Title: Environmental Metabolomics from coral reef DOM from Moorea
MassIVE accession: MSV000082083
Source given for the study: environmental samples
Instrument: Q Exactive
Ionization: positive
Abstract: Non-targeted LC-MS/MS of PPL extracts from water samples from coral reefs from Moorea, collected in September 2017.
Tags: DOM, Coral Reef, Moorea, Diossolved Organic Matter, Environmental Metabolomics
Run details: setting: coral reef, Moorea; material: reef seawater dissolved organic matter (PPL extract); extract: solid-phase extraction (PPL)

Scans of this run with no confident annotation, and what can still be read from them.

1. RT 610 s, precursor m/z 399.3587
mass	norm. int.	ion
339.193	118
296.295	999	C19H38NO+
109.101	38
95.086	24
81.070	23
-> Likely pendecamaine, CCCCCCCCCCCCCCCC(=O)NCCC[N+](C)(C)CC(=O)[O-] or a close isomer (C23H46N2O3, [M+H]+). Class: Carboxylic acids and derivatives.
Candidates for C23H46N2O3 [M+H]+, with the chance of each: pendecamaine, CCCCCCCCCCCCCCCC(=O)NCCC[N+](C)(C)CC(=O)[O-], p=79%; something else, p=21%

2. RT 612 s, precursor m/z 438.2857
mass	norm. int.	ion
329.211	336
297.185	969
279.174	388
269.190	321
251.180	501
189.091	321	C12H13O2+
157.101	324	C12H13+
129.091	564	C7H13O2+
127.112	743	C8H15O+
109.101	999	C8H13+
-> Best ion formula, uncertain: C24H40NO6+.
Candidates for C24H36O6 [M+NH4]+, with the chance of each: CCCC(=O)OC1CC2C(C)(C)CCCC2(C)C2CCC3C(=O)OC4OC(O)C12C43, p=13%; something else, p=87%

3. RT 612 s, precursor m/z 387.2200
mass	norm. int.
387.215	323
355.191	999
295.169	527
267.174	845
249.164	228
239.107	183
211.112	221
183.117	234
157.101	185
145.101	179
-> Small ions: 157.101 C12H13+.

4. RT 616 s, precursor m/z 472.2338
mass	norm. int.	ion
472.232	999	C26H34NO7+ (precursor)
455.243	245
395.223	333	C25H31O4+
268.046	261	C11H10NO7+
231.138	247	C15H19O2+
222.040	193	C10H8NO5+
177.091	527	C11H13O2+
109.101	246	C8H13+
95.086	232	C7H11+
81.070	254	C6H9+
-> Best ion formula, uncertain: C26H34NO7+.

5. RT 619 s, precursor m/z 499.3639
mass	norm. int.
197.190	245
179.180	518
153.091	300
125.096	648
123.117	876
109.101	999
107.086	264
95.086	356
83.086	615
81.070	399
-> Tentative formulas, best first: C28H51O7+, score 0.86. Top candidate: [M+H]+ of C28H50O7. If C28H51O7+: main product ions: 197.190 C13H25O+, 179.180 C13H23+, 153.091 C9H13O2+, 125.096 C8H13O+, 123.117 C9H15+, 109.101 C8H13+, 107.086 C8H11+, 95.086 C7H11+, 83.086 C6H11+, 81.070 C6H9+.

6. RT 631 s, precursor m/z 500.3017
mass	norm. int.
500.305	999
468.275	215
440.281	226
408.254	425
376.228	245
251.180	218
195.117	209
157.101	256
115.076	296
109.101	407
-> Precursor loses CH4O to 468.275, C2H4O2 to 440.281. Tentative formulas, best first: C29H42NO6+, score 0.86. If C29H42NO6+: peaks explained: 468.275 C28H38NO5+, 440.281 C27H38NO4+, 408.254 C26H34NO3+, 251.180 C19H23+, 195.117 C15H15+, 157.101 C12H13+, 115.076 C6H11O2+, 109.101 C8H13+.

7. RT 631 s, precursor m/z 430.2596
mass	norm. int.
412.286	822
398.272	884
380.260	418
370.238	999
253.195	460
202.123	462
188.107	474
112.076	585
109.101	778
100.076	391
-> Precursor loses C2H4O2 to 370.238. Small ions: 112.076 C6H10NO+, 109.101 C8H13+, 100.076 C5H10NO+.

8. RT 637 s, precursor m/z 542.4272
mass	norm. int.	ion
177.113	202	C8H17O4+
145.102	157
133.086	546	C6H13O3+
119.086	134	C9H11+
109.101	253	C8H13+
107.086	135	C8H11+
95.086	128	C7H11+
89.060	999	C4H9O2+
85.101	203	C6H13+
81.070	131	C6H9+
-> Ion C27H60NO9+, likely [M+NH4]+ of C27H56O9; structure open. A better scan would help confirm this.
Candidates for C27H56O9 [M+NH4]+, with the chance of each: CCCCCCCCCCCOCCOCCOCCOCCOCCOCCOCCOCCO, p=46%; something else, p=54%

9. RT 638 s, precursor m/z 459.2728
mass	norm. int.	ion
459.272	999	C25H40NaO6+ (precursor)
441.285	122
427.272	82
399.250	115	C23H36NaO4+
121.065	84	C8H9O+
115.076	110	C6H11O2+
109.102	148	C8H13+
95.086	95	C7H11+
93.070	92	C7H9+
81.070	99	C6H9+
-> Best ion formula, uncertain: C25H40NaO6+. A better scan would help confirm this.

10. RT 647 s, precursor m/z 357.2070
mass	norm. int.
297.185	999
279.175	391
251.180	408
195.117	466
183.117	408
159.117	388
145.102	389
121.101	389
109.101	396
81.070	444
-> Precursor loses C2H4O2 to 297.185. Tentative formulas, best first: C22H29O4+, score 0.76. If C22H29O4+: main product ions: 297.185 C20H25O2+, 279.175 C20H23O+, 251.180 C19H23+, 195.117 C15H15+, 183.117 C14H15+, 159.117 C12H15+, 121.101 C9H13+, 109.101 C8H13+, 81.070 C6H9+. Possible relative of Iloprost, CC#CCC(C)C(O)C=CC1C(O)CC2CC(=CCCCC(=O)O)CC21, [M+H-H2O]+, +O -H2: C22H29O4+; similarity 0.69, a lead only.

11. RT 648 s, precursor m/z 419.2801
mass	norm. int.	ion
419.276	169	C25H39O5+ (precursor)
387.254	146	C24H35O4+
327.232	999	C22H31O2+
295.206	897
263.180	430
226.136	308	C16H18O+•
221.133	189	C17H17+
207.117	208	C16H15+
171.117	542	C13H15+
99.081	426	C6H11O+
-> Ion C25H39O5+, likely [M+H]+ of C25H38O5; structure open.

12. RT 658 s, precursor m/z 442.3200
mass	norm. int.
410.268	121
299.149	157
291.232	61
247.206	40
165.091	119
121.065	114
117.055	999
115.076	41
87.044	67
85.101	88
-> Small ions: 165.091 C10H13O2+, 121.065 C8H9O+, 117.055 C5H9O3+, 87.044 C4H7O2+, 85.101 C6H13+.

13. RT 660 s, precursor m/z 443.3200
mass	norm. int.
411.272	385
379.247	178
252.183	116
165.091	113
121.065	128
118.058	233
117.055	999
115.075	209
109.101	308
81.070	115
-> Ion C24H44NO6+, likely [M+NH4]+ of C24H40O6; structure open. What was isolated is the M+1 isotope of that ion.

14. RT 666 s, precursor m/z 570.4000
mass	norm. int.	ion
305.175	194	C18H25O4+
287.165	180	C18H23O3+
273.150	211	C17H21O3+
227.201	999	C14H27O2+
227.143	319	C16H19O+
199.170	245	C12H23O2+
177.113	171
133.086	499
111.117	360	C8H15+
89.060	729
-> Best ion formula, uncertain: C31H56NO8+. Another ion of the same compound would help confirm this.

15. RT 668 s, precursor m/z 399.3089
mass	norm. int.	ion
399.309	999	C21H44NaO5+ (precursor)
381.320	76
199.073	114
145.102	55
123.117	24	C9H15+
109.101	78	C8H13+
107.086	27	C8H11+
95.086	88	C7H11+
83.086	65	C6H11+
81.070	28	C6H9+
-> Ion C21H44NaO5+, likely [M+Na]+ of C21H44O5; structure open. Class: Organooxygen compounds. Another ion of the same compound would help confirm this.

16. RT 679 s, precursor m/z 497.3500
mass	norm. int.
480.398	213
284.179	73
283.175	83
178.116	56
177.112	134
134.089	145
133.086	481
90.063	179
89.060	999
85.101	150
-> Small ions: 133.086 C6H13O3+, 89.060 C4H9O2+, 85.101 C6H13+. Possible markers: 133.086 (polyethylene glycol unit), 89.060 (polyethylene glycol unit).

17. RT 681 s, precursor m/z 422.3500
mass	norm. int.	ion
391.343	799
223.118	234	C9H19O6+
195.123	544	C8H19O5+
177.113	123
163.097	75	C7H15O4+
133.086	440
117.055	976	C5H9O3+
107.070	74	C4H11O3+
89.060	999
85.101	210	C6H13+
-> Ion C22H48NO6+, likely [M+NH4]+ of C22H44O6; structure open.
Candidates for C22H44O6 [M+NH4]+, with the chance of each: methyl 2-[2-[2-(2-tridecoxyethoxy)ethoxy]ethoxy]acetate, CCCCCCCCCCCCCOCCOCCOCCOCC(=O)OC, p=23%; 3-[2-[2-(2-tridecoxyethoxy)ethoxy]ethoxy]propanoic acid, CCCCCCCCCCCCCOCCOCCOCCOCCC(=O)O, p=7%; something else, p=70%

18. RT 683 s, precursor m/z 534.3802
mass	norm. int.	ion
415.284	329	C26H39O4+
405.228	373	C23H33O6+
385.275	373	C25H37O3+
359.223	880	C22H31O4+
329.211	999	C21H29O3+
327.195	395
303.159	296	C18H23O4+
285.185	415	C19H25O2+
273.149	292	C17H21O3+
271.134	498	C17H19O3+
-> Ion C31H52NO6+, likely [M+NH4]+ of C31H48O6; structure open.

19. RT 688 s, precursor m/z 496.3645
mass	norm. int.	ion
299.201	999
271.206	377	C19H27O+
253.196	656	C19H25+
217.123	385	C14H17O2+
215.144	277
197.132	443	C15H17+
171.117	480	C13H15+
157.086	233	C8H13O3+
109.102	526	C8H13+
89.060	332
-> Best ion formula, uncertain: C28H50NO6+. Another ion of the same compound would help confirm this.

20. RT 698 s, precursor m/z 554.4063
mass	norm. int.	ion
299.201	999	C20H27O2+
289.179	525
253.195	666	C19H25+
229.159	368	C16H21O+
217.124	348
211.149	383	C16H19+
197.133	838	C15H17+
171.118	606	C13H15+
111.117	828	C8H15+
109.101	727	C8H13+
-> Best ion formula, uncertain: C31H56NO7+.

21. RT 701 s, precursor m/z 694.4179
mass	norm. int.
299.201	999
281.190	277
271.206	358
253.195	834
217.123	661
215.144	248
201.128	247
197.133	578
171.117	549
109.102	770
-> Small ions: 171.117 C13H15+, 109.102 C8H13+. Tentative formulas, best first: C37H60NO11+, score 0.48.

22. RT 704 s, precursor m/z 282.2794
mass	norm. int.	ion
282.279	999	C18H36NO+ (precursor)
265.253	279	C18H33O+
247.242	441	C18H31+
149.133	195	C11H17+
135.117	281	C10H15+
111.117	212	C8H15+
97.101	413	C7H13+
95.086	276	C7H11+
83.086	400	C6H11+
81.070	249	C6H9+
-> A weak lead: FA 18:1 amide, C18H35NO, [M+H]+.

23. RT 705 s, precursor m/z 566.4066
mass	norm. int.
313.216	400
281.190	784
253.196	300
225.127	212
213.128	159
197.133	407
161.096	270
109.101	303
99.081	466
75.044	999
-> Small ions: 109.101 C8H13+, 99.081 C6H11O+, 75.044 C3H7O2+.

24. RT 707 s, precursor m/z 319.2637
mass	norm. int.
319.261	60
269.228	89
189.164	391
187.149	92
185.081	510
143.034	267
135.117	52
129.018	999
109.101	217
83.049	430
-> The ion is C21H35O2+.

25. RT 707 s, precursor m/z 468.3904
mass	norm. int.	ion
451.363	220	C24H51O7+
291.195	188
283.176	163	C12H27O7+
273.186	98
257.248	120	C16H33O2+
241.160	104
177.112	172
133.086	595
89.060	999
85.101	164	C6H13+
-> Best ion formula, uncertain: C24H54NO7+.
Candidates for C24H50O7 [M+NH4]+, with the chance of each: Hexaethylene glycol monododecyl ether, CCCCCCCCCCCCOCCOCCOCCOCCOCCOCCO, p=18%; something else, p=82%

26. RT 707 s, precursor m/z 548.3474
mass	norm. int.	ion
468.388	63
451.364	798	C24H51O7+
301.274	61	C18H37O3+
283.176	190	C12H27O7+
257.248	111	C16H33O2+
177.113	198	C8H17O4+
133.086	565	C6H13O3+
97.101	62	C7H13+
89.060	999	C4H9O2+
85.101	141	C6H13+
-> Tentatively CCCCCCCCCCCCOCCOCCOCCOCCOCCOCCOS(=O)(=O)O or a related isomer (C24H50O10S, [M+NH4]+). Class: Organic sulfuric acids and derivatives.
Candidates for C24H50O10S [M+NH4]+, with the chance of each: CCCCCCCCCCCCOCCOCCOCCOCCOCCOCCOS(=O)(=O)O, p=70%; something else, p=30%

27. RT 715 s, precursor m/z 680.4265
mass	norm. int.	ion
600.470	246
583.441	316	C30H63O10+
301.274	82	C18H37O3+
221.140	72
177.113	220	C8H17O4+
133.086	508	C6H13O3+
117.092	74	C6H13O2+
109.102	106	C8H13+
89.060	999	C4H9O2+
85.101	163	C6H13+
-> Tentatively CCCCCCCCCCCCOCCOCCOCCOCCOCCOCCOCCOCCOCCOS(=O)(=O)O or a related isomer (C30H62O13S, [M+NH4]+). Class: Organic sulfuric acids and derivatives.
Candidates for C30H62O13S [M+NH4]+, with the chance of each: CCCCCCCCCCCCOCCOCCOCCOCCOCCOCCOCCOCCOCCOS(=O)(=O)O, p=56%; something else, p=44%

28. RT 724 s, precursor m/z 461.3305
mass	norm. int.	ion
409.120	68
368.164	73
351.258	73	C18H39O4S+
208.793	66
177.816	61
119.017	999	C4H7O2S+
105.001	571	C3H5O2S+
97.065	60	C6H9O+
85.102	240	C6H13+
-> Best ion formula, uncertain: C25H49O5S+.
Candidates for C25H48O5S [M+H]+, with the chance of each: CCCCCCCCCCCCCCCCCCOC(=O)CCS(=O)CCC(=O)OC (in silico), p=11%; something else, p=89%

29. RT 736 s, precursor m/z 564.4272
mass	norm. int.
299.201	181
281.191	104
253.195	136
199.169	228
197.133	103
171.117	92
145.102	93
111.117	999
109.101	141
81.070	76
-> Tentative formulas, best first: C33H58NO6+, score 0.89. If C33H58NO6+: fragment formulas: 299.201 C20H27O2+, 281.191 C20H25O+, 253.195 C19H25+, 199.169 C12H23O2+, 197.133 C15H17+, 171.117 C13H15+, 111.117 C8H15+, 109.101 C8H13+, 81.070 C6H9+.

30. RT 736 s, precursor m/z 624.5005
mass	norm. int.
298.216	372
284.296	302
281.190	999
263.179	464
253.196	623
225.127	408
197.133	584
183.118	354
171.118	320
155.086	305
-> Small ions: 171.118 C13H15+.

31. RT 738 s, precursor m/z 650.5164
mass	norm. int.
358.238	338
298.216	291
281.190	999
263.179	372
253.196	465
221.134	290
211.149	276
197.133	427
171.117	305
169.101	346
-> Small ions: 171.117 C13H15+, 169.101 C13H13+. Tentative formulas, best first: C42H68NO4+, score 0.42.

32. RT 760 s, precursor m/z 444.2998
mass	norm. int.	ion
347.316	641	C20H43O4+
285.279	37
151.097	842	C6H15O4+
133.086	313	C6H13O3+
107.070	61	C4H11O3+
89.060	999	C4H9O2+
85.101	141	C6H13+
-> Likely 2-[2-(2-tetradecoxyethoxy)ethoxy]ethyl hydrogen sulfate, CCCCCCCCCCCCCCOCCOCCOCCOS(=O)(=O)O or a close isomer (C20H42O7S, [M+NH4]+).
Candidates for C20H42O7S [M+NH4]+, with the chance of each: 2-[2-(2-tetradecoxyethoxy)ethoxy]ethyl hydrogen sulfate, CCCCCCCCCCCCCCOCCOCCOCCOS(=O)(=O)O, p=72%; something else, p=28%

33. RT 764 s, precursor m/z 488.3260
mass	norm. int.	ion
391.343	999	C22H47O5+
220.952	27
195.123	442	C8H19O5+
177.113	104	C8H17O4+
151.097	31
133.086	465	C6H13O3+
111.117	29
107.070	72	C4H11O3+
89.060	992	C4H9O2+
85.101	147	C6H13+
-> Likely CCCCCCCCCCCCCCOCCOCCOCCOCCOS(=O)(=O)O or a close isomer (C22H46O8S, [M+NH4]+).
Candidates for C22H46O8S [M+NH4]+, with the chance of each: CCCCCCCCCCCCCCOCCOCCOCCOCCOS(=O)(=O)O, p=74%; something else, p=26%

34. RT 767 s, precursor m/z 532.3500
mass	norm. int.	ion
452.396	27
435.369	879	C24H51O6+
285.278	43	C18H37O2+
239.150	236	C10H23O6+
177.113	126	C8H17O4+
151.097	29
133.086	540	C6H13O3+
89.060	999	C4H9O2+
85.101	136	C6H13+
83.086	34
-> Tentatively CCCCCCCCCCCCCCOCCOCCOCCOCCOCCOS(=O)(=O)O or a related isomer (C24H50O9S, [M+NH4]+).
Candidates for C24H50O9S [M+NH4]+, with the chance of each: CCCCCCCCCCCCCCOCCOCCOCCOCCOCCOS(=O)(=O)O, p=57%; something else, p=43%
